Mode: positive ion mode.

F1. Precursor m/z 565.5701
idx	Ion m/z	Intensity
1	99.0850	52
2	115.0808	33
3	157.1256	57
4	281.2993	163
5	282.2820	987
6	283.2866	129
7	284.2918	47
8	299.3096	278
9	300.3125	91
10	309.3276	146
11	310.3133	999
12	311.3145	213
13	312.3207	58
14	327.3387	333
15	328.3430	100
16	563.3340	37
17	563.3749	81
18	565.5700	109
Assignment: Best ion formula, uncertain: C36H73N2O2+. The call may need more than this one scan. Elutes at 449 s.

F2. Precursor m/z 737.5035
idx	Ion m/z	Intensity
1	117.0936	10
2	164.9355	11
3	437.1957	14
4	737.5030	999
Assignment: The ion is C36H74NaO13+. Another ion of the same compound would help confirm this. Elutes at 320 s.

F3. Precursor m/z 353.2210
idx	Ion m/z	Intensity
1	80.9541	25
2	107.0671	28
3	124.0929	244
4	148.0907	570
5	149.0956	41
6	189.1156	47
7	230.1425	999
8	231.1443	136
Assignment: Reads as magnesium adduct ion (MgC13H35N3O4S+). A better scan would help confirm this. Elutes at 587 s.

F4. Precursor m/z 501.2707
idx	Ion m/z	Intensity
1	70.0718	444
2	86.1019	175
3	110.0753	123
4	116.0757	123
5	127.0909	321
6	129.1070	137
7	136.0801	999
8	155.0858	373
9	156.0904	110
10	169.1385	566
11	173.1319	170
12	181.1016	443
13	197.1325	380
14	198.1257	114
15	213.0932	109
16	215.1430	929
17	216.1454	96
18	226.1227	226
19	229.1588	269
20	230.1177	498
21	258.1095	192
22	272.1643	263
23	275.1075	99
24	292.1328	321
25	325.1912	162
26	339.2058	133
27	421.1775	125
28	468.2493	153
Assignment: Best ion formula, uncertain: C21H37N6O8+. The call may need more than this one scan. Elutes at 208 s.

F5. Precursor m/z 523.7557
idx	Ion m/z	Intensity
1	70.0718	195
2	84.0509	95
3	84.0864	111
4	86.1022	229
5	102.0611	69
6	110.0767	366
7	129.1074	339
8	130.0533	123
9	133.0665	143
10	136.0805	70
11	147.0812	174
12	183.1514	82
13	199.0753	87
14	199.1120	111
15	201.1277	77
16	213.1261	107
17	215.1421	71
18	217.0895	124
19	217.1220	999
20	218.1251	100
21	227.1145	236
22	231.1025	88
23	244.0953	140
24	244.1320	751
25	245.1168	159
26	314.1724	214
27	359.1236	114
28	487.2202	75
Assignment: No confident match or formula. Elutes at 175 s.

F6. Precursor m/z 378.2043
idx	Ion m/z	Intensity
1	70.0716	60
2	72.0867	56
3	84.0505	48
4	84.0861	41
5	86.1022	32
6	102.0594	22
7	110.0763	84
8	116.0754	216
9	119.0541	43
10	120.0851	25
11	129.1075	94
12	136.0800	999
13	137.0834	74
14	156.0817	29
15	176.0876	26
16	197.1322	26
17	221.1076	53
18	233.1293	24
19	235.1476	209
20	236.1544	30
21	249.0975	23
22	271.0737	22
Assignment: Best ion formula, uncertain: C19H28N3O5+. The call may need more than this one scan. Some main peaks are unassigned, so the spectrum may be mixed. Elutes at 167 s.

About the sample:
Organism: Staphylococcus aureus
Mass spectrometer: maXis
Study design: Untargeted metabolomics of Staphylococcus aureus grown in cation-adjusted Mueller-Hinton broth (CA-MHB) as part of an antimicrobial resistance metabolomics project.
Preparation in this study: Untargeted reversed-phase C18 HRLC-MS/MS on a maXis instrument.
Method: RP-C18 untargeted HRLC-MS/MS, maXis
Medium: CA-MHB
Study: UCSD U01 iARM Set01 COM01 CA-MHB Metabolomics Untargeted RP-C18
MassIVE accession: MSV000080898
